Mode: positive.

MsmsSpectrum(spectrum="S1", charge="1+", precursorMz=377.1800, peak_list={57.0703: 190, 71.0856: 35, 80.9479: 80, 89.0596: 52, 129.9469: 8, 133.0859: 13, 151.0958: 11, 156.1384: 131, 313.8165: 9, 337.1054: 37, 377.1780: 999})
Small ions: 156.1384 C9H18NO+, 133.0859 C6H13O3+, 89.0596 C4H9O2+, 71.0856 C5H11+, 57.0703 C4H9+. No confident formula. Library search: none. RT 5.7 min.

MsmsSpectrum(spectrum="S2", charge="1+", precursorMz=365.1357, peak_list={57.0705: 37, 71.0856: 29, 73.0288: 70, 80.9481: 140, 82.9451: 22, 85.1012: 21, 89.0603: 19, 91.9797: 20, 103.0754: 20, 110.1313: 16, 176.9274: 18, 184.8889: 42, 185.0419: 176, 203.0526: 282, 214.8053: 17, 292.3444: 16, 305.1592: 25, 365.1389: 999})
Small ions: 103.0754 C5H11O2+, 85.1012 C6H13+, 73.0288 C3H5O2+, 71.0856 C5H11+, 57.0705 C4H9+. No confident formula. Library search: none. RT 5.7 min.

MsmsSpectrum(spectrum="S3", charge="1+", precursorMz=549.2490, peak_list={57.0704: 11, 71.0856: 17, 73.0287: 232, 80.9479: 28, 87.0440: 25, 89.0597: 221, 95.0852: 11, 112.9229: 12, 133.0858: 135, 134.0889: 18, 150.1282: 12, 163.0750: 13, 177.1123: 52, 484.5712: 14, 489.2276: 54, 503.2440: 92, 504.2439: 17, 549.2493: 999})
Mass differences fit CH2O2 to 503.2440, C2H4O2 to 489.2276. C33H33N4O4+; most likely C33H32N4O4 as [M+H]+. No structure assigned. Class: Tetrapyrroles and derivatives. A better scan would help confirm this. Estimated probability 0.76. RT 5.7 min.
Structure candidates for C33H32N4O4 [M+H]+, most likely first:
- 15% C=Cc1c(C)c2cc3nc4c5c6nc(cc7[nH]c(cc1[nH]2)c(C)c7CC)C(C)=C6C(=O)OC5(O)C(=O)CCC4C3C
- 6% C=Cc1c(C)c2cc3nc(c4c5[nH]c(cc6nc(cc1[nH]2)C(C)=C6CC)c(C)c5C(=O)OC4=O)C(CCC=O)C3C (in silico)
- 79% other

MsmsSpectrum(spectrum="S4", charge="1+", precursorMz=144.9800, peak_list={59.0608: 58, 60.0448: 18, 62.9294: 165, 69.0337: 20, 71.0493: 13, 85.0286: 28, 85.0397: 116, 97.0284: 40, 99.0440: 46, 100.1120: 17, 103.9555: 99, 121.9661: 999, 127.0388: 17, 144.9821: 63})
Likely inorganic or metal-containing ion. A better scan would help confirm this. Estimated probability 0.78. RT 5.7 min.

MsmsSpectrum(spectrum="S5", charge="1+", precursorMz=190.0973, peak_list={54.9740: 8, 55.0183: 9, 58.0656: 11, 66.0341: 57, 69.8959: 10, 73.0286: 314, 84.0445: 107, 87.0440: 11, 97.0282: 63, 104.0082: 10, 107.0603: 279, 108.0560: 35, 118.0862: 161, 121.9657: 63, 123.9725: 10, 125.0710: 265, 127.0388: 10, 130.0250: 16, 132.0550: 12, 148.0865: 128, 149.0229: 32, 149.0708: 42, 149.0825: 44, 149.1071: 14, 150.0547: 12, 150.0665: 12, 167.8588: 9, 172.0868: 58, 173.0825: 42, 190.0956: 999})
Mass differences fit H2O to 172.0868, C2H2O to 148.0865. Small ions: 172.0868 C10H10N3+, 148.0865 C8H10N3+, 107.0603 C6H7N2+, 84.0445 C4H6NO+, 66.0341 C4H4N+. No confident formula. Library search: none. RT 5.7 min.

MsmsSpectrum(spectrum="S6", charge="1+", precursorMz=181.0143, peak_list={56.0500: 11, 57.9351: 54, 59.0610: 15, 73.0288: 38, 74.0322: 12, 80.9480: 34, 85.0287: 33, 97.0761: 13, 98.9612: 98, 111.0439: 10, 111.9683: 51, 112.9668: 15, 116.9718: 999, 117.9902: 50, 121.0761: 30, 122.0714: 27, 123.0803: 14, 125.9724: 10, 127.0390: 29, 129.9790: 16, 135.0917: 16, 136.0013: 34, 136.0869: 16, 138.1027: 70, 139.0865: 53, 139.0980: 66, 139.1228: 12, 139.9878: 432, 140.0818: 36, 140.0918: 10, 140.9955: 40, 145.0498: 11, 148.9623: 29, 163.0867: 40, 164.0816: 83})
Reads as nickel adduct ion (NiC6H9N3+). Estimated probability 0.54. RT 5.8 min.

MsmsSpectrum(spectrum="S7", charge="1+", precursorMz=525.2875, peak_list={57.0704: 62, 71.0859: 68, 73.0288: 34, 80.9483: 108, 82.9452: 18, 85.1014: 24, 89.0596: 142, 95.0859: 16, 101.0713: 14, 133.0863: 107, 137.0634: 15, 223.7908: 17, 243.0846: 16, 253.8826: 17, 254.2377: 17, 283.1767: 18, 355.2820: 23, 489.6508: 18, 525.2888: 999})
[M+Na]+ of C22H46O12; a weak lead is undecaethylene glycol, OCCOCCOCCOCCOCCOCCOCCOCCOCCOCCOCCO or something close to it. Estimated probability 0.63. RT 5.8 min.
Structure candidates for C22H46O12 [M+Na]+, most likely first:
- 47% undecaethylene glycol, OCCOCCOCCOCCOCCOCCOCCOCCOCCOCCOCCO
- 53% other

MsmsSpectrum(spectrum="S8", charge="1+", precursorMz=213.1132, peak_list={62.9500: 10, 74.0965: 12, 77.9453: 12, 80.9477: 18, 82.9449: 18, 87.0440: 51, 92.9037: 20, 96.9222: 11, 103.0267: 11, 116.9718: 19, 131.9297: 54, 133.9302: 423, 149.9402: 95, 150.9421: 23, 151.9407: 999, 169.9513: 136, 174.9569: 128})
Likely inorganic or metal-containing ion. Estimated probability 0.80. RT 5.8 min.

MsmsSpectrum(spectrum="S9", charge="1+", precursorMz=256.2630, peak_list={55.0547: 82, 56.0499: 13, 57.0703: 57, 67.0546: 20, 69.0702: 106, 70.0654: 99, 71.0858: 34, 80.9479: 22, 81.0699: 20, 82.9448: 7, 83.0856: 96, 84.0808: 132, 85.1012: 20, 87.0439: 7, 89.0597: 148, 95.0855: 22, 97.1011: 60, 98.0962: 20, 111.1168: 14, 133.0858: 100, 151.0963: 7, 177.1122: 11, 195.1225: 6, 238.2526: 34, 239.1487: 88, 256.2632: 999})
Mass differences fit H2O to 238.2526. C16H34NO+; most likely C16H33NO as [M+H]+. No structure assigned. Estimated probability 0.71. RT 5.8 min.

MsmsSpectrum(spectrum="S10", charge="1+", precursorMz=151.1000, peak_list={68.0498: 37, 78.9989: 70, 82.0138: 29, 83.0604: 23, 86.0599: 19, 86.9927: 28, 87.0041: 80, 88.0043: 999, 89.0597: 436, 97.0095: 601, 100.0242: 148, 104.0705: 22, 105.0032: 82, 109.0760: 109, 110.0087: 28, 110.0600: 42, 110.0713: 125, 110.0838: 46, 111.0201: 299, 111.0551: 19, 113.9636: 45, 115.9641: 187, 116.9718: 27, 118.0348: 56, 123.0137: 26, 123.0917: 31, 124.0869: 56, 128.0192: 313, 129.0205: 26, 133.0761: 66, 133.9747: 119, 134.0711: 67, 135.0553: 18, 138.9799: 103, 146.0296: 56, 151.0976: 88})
No confident formula. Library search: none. RT 5.8 min.

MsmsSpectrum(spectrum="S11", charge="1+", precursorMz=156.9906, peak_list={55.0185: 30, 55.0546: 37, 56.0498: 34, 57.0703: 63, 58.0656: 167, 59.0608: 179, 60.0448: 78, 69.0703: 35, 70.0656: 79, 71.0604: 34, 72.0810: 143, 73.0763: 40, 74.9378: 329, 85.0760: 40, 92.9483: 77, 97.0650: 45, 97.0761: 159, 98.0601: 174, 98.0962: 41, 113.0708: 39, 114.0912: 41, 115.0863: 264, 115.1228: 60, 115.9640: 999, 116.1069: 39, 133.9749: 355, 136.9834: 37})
No confident formula. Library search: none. RT 5.8 min.

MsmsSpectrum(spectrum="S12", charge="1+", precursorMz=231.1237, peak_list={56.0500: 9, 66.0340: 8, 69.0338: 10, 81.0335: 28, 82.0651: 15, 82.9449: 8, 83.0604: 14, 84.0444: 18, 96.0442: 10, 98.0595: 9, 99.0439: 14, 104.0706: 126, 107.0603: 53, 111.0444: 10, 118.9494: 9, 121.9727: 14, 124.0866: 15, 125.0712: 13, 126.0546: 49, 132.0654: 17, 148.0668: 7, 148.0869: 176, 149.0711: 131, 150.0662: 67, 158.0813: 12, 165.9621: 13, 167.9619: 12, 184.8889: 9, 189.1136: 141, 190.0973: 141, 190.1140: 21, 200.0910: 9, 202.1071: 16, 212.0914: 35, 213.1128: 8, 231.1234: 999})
Mass differences fit C2H2O to 189.1136. Ion formula C12H15N4O+; adduct and structure open. A better scan would help confirm this. Estimated probability 0.97. RT 5.8 min.

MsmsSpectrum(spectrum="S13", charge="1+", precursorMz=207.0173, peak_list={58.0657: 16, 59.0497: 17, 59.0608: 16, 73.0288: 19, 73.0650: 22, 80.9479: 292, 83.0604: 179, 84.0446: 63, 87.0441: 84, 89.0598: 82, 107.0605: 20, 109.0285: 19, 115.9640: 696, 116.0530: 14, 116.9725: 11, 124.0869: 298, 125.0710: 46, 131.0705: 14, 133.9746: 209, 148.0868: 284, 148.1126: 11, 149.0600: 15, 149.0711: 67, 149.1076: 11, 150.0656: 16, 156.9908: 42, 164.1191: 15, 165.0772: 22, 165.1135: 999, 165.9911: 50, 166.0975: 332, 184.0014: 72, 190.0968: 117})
Small ions: 87.0441 C4H7O2+, 84.0446 C4H6NO+, 83.0604 C4H7N2+. No confident formula. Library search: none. RT 5.8 min.

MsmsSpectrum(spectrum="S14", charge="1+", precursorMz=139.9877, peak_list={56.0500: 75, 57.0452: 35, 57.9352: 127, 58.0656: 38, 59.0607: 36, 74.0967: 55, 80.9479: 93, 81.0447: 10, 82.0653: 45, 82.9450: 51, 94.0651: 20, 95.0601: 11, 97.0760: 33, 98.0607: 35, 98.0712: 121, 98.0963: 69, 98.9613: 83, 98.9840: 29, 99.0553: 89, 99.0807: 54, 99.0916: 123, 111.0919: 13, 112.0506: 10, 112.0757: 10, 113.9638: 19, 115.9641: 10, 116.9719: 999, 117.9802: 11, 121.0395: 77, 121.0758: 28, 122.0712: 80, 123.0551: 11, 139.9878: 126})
Reads as nickel adduct ion (NiC4H6N2+). Estimated probability 0.60. RT 5.9 min.

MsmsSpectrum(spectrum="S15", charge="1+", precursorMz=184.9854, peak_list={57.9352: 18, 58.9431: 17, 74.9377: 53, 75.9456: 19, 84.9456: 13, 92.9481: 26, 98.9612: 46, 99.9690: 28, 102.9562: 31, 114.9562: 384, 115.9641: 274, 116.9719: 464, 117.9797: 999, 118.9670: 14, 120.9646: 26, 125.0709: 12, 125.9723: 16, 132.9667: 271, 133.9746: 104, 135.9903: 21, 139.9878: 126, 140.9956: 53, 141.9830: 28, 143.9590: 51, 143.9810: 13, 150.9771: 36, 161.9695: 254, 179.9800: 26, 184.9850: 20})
Likely inorganic or metal-containing ion. Estimated probability 0.80. RT 5.9 min.

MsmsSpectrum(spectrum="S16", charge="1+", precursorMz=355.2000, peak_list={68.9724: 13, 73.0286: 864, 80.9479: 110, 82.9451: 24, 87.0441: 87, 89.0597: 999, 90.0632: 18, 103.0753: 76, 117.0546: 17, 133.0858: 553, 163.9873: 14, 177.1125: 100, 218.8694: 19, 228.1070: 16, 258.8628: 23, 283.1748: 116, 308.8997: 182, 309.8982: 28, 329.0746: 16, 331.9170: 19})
Small ions: 133.0858 C6H13O3+, 103.0753 C5H11O2+, 89.0597 C4H9O2+, 87.0441 C4H7O2+, 73.0286 C3H5O2+. No confident formula. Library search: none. RT 5.9 min.

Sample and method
Source given for the study: environmental samples
MS platform: Q Exactive
Preparation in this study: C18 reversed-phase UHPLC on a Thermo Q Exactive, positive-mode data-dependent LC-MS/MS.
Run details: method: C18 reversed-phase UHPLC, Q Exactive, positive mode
Dataset: EMP 500 Metabolomics
Accession: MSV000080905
